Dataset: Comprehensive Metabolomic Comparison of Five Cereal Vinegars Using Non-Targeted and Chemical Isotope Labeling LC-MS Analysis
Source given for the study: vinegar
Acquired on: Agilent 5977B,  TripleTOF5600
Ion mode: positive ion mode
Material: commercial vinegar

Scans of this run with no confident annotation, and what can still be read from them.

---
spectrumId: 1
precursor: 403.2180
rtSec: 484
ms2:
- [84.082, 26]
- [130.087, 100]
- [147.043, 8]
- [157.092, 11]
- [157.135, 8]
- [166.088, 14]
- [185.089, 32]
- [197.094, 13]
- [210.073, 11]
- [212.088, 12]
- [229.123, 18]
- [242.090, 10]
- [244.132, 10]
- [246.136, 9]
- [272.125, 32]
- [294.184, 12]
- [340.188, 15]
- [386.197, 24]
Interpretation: Small ions: 130.087 C6H12NO2+. Tentative formulas, best first: C17H31N4O7+ (score 0.09, explains 72%).

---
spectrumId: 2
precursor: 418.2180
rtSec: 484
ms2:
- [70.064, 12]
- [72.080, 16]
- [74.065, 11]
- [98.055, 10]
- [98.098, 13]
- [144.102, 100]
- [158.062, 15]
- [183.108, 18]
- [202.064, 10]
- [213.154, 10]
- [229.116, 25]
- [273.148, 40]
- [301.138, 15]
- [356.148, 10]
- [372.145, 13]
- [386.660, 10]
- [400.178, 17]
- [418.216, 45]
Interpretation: Small ions: 98.098 C6H12N+, 72.080 C4H10N+, 70.064 C4H8N+.

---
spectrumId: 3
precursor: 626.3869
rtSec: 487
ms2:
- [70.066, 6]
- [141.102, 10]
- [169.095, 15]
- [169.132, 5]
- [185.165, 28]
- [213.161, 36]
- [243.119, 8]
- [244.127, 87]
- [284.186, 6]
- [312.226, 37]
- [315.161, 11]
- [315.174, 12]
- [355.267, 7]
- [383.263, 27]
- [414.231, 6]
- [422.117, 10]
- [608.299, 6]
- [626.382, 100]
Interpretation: Small ions: 70.066 C4H8N+.

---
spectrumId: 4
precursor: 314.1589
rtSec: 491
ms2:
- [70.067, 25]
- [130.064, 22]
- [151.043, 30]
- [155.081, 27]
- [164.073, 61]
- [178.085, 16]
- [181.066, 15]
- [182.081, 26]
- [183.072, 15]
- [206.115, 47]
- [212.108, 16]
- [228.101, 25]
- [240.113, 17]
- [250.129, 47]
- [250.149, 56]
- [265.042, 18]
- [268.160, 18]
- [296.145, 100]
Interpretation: Not annotated.

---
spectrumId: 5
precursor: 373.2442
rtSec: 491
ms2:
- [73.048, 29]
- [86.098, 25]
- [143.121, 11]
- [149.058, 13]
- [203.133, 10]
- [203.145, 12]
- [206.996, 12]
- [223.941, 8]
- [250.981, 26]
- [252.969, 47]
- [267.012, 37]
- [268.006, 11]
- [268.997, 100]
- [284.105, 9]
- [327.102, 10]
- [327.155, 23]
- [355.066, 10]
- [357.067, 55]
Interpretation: Small ions: 86.098 C5H12N+. Often a marker: 86.098 (leucine or isoleucine immonium); isomers are possible.

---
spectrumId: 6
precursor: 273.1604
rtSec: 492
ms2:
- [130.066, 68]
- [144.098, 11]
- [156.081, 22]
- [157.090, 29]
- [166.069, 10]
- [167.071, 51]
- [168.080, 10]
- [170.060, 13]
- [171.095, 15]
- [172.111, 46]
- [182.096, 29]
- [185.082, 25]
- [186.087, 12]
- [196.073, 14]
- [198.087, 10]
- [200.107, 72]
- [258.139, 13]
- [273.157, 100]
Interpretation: Small ions: 156.081 C11H10N+, 130.066 C9H8N+. Often a marker: 130.066 (indole methylene); isomers are possible.

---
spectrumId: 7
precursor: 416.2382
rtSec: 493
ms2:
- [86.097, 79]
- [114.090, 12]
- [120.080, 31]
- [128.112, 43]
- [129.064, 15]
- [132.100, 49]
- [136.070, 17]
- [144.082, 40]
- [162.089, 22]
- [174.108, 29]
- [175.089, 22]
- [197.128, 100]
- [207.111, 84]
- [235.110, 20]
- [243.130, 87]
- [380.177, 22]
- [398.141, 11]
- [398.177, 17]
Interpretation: Small ions: 144.082 C10H10N+, 86.097 C5H12N+. Often a marker: 86.097 (leucine or isoleucine immonium); isomers are possible.

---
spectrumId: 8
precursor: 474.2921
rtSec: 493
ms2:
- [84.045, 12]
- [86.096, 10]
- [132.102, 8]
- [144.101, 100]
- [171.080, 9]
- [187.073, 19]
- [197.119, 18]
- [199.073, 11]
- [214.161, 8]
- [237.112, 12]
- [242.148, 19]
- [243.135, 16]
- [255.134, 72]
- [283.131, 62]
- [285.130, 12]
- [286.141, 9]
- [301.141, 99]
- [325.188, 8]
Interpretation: Small ions: 86.096 C5H12N+, 84.045 C4H6NO+.

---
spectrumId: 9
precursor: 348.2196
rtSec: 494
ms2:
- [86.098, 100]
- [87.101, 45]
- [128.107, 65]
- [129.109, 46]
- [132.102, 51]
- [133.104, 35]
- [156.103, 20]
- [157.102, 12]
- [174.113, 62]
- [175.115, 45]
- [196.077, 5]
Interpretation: The ion is C16H31N2O6+. The selected precursor is its M+1 isotope peak. Confidence 0.92.

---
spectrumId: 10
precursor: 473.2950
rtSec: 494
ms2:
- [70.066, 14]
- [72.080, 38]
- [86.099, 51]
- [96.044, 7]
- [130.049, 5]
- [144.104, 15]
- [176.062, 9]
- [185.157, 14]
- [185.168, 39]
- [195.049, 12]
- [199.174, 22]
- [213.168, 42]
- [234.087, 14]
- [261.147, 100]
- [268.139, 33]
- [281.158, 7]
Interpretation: Small ions: 72.080 C4H10N+, 70.066 C4H8N+.

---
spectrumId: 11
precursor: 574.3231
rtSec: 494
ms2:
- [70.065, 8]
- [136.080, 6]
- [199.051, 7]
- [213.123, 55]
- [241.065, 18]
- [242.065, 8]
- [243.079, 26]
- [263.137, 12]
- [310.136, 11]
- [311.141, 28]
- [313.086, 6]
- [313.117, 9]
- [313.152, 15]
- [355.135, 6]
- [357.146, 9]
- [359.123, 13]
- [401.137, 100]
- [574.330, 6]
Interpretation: Ion formula probably C29H44N5O7+. Confidence 0.63.
Assigned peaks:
- 70.065 C4H8N+
- 199.051 C11H7N2O2+
- 213.123 C10H17N2O3+
- 313.086 C21H13O3+
- 357.146 C19H21N2O5+
- 359.123 C18H19N2O6+
- 401.137 C20H21N2O7+ (loss of C9H23N3)
- 574.330 C29H44N5O7+ (precursor)

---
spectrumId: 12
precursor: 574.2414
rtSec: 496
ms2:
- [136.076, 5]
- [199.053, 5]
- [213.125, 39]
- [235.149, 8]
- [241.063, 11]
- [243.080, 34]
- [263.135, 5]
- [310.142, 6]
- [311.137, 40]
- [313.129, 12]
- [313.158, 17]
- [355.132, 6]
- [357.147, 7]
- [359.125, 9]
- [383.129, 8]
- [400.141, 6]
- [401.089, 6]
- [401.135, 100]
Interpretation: Tentative formulas, best first: C26H41NO11P+ (score 0.22, explains 96%).

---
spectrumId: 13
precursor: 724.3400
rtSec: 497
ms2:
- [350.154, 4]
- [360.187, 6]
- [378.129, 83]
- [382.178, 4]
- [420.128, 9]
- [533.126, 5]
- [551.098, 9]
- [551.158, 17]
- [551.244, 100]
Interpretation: Tentative formulas, best first: C32H54NO17+ (score 0.13, explains 85%).

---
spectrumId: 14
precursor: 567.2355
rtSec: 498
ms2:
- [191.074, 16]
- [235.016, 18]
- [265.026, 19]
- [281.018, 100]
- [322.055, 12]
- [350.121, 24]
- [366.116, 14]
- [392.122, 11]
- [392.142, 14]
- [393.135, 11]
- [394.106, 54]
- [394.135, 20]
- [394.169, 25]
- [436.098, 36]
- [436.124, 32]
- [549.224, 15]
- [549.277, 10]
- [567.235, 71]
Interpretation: Neutral losses: H2O to 549.224. Tentative formulas, best first: C27H39N2O9S+ (score 0.18, explains 90%).

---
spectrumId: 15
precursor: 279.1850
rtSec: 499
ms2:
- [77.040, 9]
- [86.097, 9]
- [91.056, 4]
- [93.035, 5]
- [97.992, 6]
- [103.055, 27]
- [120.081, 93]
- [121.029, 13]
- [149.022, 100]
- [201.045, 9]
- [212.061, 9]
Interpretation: Ion C19H23N2+, likely [M+H]+ of C19H22N2; structure open. Confidence 0.78.
Assigned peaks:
- 86.097 C5H12N+ (loss of C14H11N)
- 103.055 C8H7+ (loss of C11H16N2)
- 120.081 C8H10N+ (loss of C11H13N)
